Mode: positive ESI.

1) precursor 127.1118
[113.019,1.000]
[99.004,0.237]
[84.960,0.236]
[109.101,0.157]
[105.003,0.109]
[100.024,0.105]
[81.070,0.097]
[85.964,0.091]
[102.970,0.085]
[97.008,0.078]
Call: C8H15O+; most likely C8H14O as [M+H]+. No structure assigned. Some main peaks are unassigned, so the spectrum may be mixed. Observed at 1193 s.

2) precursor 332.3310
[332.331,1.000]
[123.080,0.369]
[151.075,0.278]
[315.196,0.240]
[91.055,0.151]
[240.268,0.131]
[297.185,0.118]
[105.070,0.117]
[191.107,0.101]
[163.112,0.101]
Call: Ion formula probably C23H42N+. Observed at 1194 s.

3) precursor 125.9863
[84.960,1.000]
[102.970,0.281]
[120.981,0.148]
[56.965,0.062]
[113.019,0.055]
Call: Reads as calcium adduct ion (CaC3H4NO2+). (p = 0.65). Observed at 1194 s.

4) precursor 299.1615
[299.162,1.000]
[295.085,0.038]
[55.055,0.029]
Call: Ion formula probably C17H24NaO3+. A better scan would help confirm this. Observed at 1194 s.

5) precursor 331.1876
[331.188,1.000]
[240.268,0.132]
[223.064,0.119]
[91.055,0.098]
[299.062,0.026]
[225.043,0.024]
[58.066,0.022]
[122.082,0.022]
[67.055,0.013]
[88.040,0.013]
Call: Composition C18H28NaO4+; not identified further. Another ion of the same compound would help confirm this. Observed at 1194 s.

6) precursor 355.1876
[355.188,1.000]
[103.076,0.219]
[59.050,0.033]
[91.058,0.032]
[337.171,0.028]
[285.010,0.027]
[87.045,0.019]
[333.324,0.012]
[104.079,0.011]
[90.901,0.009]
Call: Ion formula probably C20H28NaO4+. (p = 0.51). Observed at 1195 s.
Peak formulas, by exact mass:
355.188 = C20H28NaO4+ (precursor)
103.076 = C5H11O2+
87.045 = C4H7O2+
59.050 = C3H7O+

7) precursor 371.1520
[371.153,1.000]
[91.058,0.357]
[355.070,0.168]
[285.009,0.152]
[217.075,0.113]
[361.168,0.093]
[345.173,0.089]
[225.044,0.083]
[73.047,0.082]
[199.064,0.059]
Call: No formula scored well. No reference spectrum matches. Observed at 1197 s.

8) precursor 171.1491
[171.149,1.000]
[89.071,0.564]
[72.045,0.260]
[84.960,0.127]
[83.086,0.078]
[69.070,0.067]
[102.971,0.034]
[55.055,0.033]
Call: Tentatively 3-Cyclohexyl-1,1-dimethylurea, CN(C)C(=O)NC1CCCCC1 (C9H18N2O, [M+H]+). (p = 0.62). Observed at 1197 s.
Candidates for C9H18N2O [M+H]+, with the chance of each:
3-Cyclohexyl-1,1-dimethylurea, CN(C)C(=O)NC1CCCCC1: 62%
not listed: 38%
Peak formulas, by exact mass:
171.149 = C9H19N2O+ (precursor)
89.071 = C3H9N2O+ (loss of C6H10)
83.086 = C6H11+ (loss of C3H8N2O)
72.045 = C3H6NO+ (loss of C6H13N)
69.070 = C5H9+ (loss of C4H10N2O)
55.055 = C4H7+ (loss of C5H12N2O)

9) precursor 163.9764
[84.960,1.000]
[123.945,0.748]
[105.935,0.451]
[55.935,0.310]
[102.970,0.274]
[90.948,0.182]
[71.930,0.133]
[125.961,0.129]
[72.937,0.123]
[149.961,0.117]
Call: Reads as inorganic or metal-containing ion. (p = 0.80). Observed at 1197 s.

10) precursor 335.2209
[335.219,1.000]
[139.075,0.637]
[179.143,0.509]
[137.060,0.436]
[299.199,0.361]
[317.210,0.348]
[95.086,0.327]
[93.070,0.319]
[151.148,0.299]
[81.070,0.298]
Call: Mass differences fit H2O to 317.210. Fragments with one fitting formula: 151.148 C11H19+, 95.086 C7H11+, 93.070 C7H9+, 81.070 C6H9+. No formula scored well. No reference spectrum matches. Observed at 1201 s.

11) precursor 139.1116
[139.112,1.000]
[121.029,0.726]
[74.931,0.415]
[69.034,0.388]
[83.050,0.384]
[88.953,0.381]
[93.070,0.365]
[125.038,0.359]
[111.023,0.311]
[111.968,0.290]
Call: Composition C9H15O+; not identified further. Observed at 1201 s.

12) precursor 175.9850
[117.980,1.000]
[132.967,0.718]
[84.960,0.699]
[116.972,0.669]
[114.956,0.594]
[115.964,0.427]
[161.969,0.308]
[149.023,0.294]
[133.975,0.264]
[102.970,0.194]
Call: Reads as inorganic or metal-containing ion. (p = 0.80). Observed at 1202 s.

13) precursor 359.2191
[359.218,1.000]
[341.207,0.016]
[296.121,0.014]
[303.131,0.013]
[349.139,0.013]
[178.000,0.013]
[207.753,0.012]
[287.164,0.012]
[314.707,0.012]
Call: C20H32NaO4+; most likely C20H32O4 as [M+Na]+. No structure assigned. Observed at 1202 s.

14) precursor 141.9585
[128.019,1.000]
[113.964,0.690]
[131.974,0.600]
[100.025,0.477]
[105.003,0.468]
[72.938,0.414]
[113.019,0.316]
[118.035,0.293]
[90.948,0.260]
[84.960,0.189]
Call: Reads as iron adduct ion (FeC3H4NO2+). (p = 0.93). Observed at 1203 s.

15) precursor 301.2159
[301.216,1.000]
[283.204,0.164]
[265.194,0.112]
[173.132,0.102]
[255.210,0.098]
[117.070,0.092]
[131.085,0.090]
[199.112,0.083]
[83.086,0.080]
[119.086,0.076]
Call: Composition C20H29O2+; not identified further. (p = 1.00). Observed at 1204 s.
Peak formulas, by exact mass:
301.216 = C20H29O2+ (precursor)
199.112 = C14H15O+ (loss of C6H14O)
173.132 = C13H17+ (loss of C7H12O2)
131.085 = C10H11+ (loss of C10H18O2)
119.086 = C9H11+ (loss of C11H18O2)
117.070 = C9H9+ (loss of C11H20O2)
83.086 = C6H11+

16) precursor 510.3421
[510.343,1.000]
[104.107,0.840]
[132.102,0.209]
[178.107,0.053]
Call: Likely LDGCC 18:4, CCC=CCC=CCC=CCC=CCCCCC(=O)OCC(O)COC(OCC[N+](C)(C)C)C(=O)[O-] or a close isomer (C28H47NO7, [M+H]+). (p = 0.78). Observed at 1205 s.
Candidates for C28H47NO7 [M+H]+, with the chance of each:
LDGCC 18:4, CCC=CCC=CCC=CCC=CCCCCC(=O)OCC(O)COC(OCC[N+](C)(C)C)C(=O)[O-]: 78%
not listed: 22%
Peak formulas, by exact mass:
510.343 = C28H48NO7+ (precursor)
178.107 = C7H16NO4+
132.102 = C6H14NO2+
104.107 = C5H14NO+

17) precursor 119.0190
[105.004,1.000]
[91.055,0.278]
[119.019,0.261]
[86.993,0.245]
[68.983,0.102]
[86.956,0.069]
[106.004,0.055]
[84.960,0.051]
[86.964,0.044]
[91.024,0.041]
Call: Reads as magnesium adduct ion (MgC2H7O4+). (p = 0.97). Observed at 1206 s.

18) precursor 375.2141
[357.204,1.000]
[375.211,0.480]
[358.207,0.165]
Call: [M+Na]+ of C20H32O5; a weak lead is Prostaglandin E2, CCCCCC(O)C=CC1C(O)CC(=O)C1CC=CCCCC(=O)O or something close to it. (p = 0.60). Observed at 1207 s.
Candidates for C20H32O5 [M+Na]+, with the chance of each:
Prostaglandin E2, CCCCCC(O)C=CC1C(O)CC(=O)C1CC=CCCCC(=O)O: 43%
PGI2, CCCCCC(O)C=CC1C(O)CC2OC(=CCCCC(=O)O)CC21: 28%
Prostaglandin H2, CCCCCC(O)C=CC1C2CC(OO2)C1CC=CCCCC(=O)O: 10%
not listed: 19%
Peak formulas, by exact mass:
375.211 = C20H32NaO5+ (precursor)
357.204 = C20H30NaO4+ (loss of H2O)

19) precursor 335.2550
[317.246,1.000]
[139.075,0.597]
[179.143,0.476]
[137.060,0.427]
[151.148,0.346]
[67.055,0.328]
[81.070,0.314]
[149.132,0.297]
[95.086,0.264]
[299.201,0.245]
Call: Fragments with one fitting formula: 151.148 C11H19+, 95.086 C7H11+, 81.070 C6H9+, 67.055 C5H7+. Formula candidates: C19H36NaO3+ (80% of fragment height). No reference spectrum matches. Observed at 1208 s.

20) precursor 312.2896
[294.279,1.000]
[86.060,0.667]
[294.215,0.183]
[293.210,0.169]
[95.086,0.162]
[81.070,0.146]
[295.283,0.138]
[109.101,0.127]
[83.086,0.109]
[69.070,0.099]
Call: Tentatively the lipid SPB 19:2;O2 (C19H37NO2, [M+H]+). (p = 0.86). Observed at 1209 s.
Peak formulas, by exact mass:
294.279 = C19H36NO+ (loss of H2O)
109.101 = C8H13+
95.086 = C7H11+
86.060 = C4H8NO+
83.086 = C6H11+
81.070 = C6H9+
69.070 = C5H9+

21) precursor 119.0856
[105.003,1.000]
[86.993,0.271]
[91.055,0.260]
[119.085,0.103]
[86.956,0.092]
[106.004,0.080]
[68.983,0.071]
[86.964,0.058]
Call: Ion formula probably C9H11+. Possibly formed in the source. Some main peaks are unassigned, so the spectrum may be mixed. Observed at 1210 s.

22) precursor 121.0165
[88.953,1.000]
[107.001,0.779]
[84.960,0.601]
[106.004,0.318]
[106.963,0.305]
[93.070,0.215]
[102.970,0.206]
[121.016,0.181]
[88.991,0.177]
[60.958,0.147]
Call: Mass differences fit CH4O to 88.991. No formula scored well. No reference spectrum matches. Observed at 1211 s.

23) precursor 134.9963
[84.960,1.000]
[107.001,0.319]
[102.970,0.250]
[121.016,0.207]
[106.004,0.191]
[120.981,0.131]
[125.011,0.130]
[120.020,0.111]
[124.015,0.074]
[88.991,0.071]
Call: Reads as metal adduct ion. (p = 0.83). Observed at 1213 s.

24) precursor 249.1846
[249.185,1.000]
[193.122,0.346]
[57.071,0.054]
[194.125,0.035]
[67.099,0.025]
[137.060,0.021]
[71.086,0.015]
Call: [M+H]+ of C16H24O2, probably 3',5'-Bis(tert-butyl)-4'-hydroxyacetophenone, CC(=O)c1cc(C(C)(C)C)c(O)c(C(C)(C)C)c1. (p = 0.84). Observed at 1213 s.
Candidates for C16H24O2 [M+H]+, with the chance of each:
3',5'-Bis(tert-butyl)-4'-hydroxyacetophenone, CC(=O)c1cc(C(C)(C)C)c(O)c(C(C)(C)C)c1: 84%
1-(3,5-dibutyl-4-hydroxyphenyl)ethanone, CCCCc1cc(C(C)=O)cc(CCCC)c1O: 4%
not listed: 12%
Peak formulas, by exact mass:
249.185 = C16H25O2+ (precursor)
193.122 = C12H17O2+ (*c1cc(C(C)=O)cc(C(C)(C)C)c1O)
137.060 = C8H9O2+ (loss of C8H16)
71.086 = C5H11+ (loss of C11H14O2)
57.071 = C4H9+ (*C(C)(C)C)

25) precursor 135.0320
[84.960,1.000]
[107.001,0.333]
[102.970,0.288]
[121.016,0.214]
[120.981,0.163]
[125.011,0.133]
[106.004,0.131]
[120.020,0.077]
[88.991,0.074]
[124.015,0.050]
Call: Reads as magnesium adduct ion (MgC3H11O2S+). (p = 0.85). Observed at 1213 s.

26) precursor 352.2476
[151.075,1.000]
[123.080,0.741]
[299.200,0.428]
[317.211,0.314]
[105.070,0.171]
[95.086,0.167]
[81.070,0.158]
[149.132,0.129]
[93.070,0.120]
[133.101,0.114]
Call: C20H34NO4+; most likely C20H30O4 as [M+NH4]+. No structure assigned. (p = 0.87). Observed at 1213 s.
Peak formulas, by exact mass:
317.211 = C20H29O3+ (loss of H2O + NH3)
299.200 = C20H27O2+ (loss of 2 H2O + NH3)
151.075 = C9H11O2+
149.132 = C11H17+
133.101 = C10H13+
123.080 = C8H11O+
105.070 = C8H9+
95.086 = C7H11+
93.070 = C7H9+
81.070 = C6H9+

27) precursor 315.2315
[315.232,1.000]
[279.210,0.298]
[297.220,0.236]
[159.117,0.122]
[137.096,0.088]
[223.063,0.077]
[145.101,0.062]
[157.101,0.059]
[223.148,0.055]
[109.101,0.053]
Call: C21H31O2+; most likely C21H30O2 as [M+H]+. No structure assigned. (p = 0.78). Observed at 1214 s.
Candidates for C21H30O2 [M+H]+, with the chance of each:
7-Dehydropregnenolone, CC(=O)C1CCC2C3=CC=C4CC(O)CCC4(C)C3CCC12C: 28%
not listed: 72%
Peak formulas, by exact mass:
315.232 = C21H31O2+ (precursor)
279.210 = C21H27+ (loss of 2 H2O)
159.117 = C12H15+ (loss of C9H16O2)
157.101 = C12H13+ (loss of C9H18O2)
145.101 = C11H13+ (loss of C10H18O2)
137.096 = C9H13O+ (loss of C12H18O)
109.101 = C8H13+

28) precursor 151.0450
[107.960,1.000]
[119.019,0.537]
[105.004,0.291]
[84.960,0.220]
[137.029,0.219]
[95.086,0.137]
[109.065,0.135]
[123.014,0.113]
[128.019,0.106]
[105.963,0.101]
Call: Mass differences fit C2H4 to 123.014, CH4O to 119.019, C2H6O to 105.004. No formula scored well. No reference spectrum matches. Observed at 1215 s.

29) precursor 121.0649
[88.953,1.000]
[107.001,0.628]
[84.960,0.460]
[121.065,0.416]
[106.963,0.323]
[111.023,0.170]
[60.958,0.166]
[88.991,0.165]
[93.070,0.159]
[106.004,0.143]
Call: Ion formula probably C8H9O+. The call may need more than this one scan. Some main peaks are unassigned, so the spectrum may be mixed. Observed at 1216 s.

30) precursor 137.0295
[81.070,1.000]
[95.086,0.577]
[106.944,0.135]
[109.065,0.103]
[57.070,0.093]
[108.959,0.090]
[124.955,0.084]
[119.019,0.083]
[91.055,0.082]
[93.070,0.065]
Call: Fragments with one fitting formula: 91.055 C7H7+. No formula scored well. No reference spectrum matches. Observed at 1217 s.

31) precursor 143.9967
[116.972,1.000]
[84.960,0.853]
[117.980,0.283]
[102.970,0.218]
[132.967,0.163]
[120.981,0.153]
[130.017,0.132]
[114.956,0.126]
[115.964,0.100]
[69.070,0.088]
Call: Reads as inorganic or metal-containing ion. (p = 0.80). Observed at 1218 s.

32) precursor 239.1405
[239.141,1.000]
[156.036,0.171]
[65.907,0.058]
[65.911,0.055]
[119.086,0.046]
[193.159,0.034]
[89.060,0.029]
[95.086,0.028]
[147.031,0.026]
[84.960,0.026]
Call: Fragments with one fitting formula: 119.086 C9H11+, 95.086 C7H11+, 89.060 C4H9O2+. Often a marker: 89.060 (polyethylene glycol unit); isomers are possible. No formula scored well. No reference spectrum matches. Observed at 1220 s.

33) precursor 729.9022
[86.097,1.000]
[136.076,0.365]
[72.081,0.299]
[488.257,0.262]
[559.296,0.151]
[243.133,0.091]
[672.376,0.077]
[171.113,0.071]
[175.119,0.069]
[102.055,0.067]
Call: Fragments with one fitting formula: 136.076 C8H10NO+, 102.055 C4H8NO2+, 86.097 C5H12N+, 72.081 C4H10N+. Often a marker: 136.076 (tyrosine immonium), 86.097 (leucine or isoleucine immonium); isomers are possible. No formula scored well. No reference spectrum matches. Observed at 1220 s.

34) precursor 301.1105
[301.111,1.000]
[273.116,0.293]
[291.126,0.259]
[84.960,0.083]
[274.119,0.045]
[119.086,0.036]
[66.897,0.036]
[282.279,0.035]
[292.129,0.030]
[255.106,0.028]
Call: Mass differences fit CO to 273.116. Fragments with one fitting formula: 119.086 C9H11+. No formula scored well. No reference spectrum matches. Observed at 1221 s.

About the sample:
Species: Pavona decussata
Mass spectrometer: ThermoTM Q-ExactiveTM mass spectrometer
Preparation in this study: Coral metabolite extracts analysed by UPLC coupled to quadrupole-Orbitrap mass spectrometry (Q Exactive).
Material: coral
Data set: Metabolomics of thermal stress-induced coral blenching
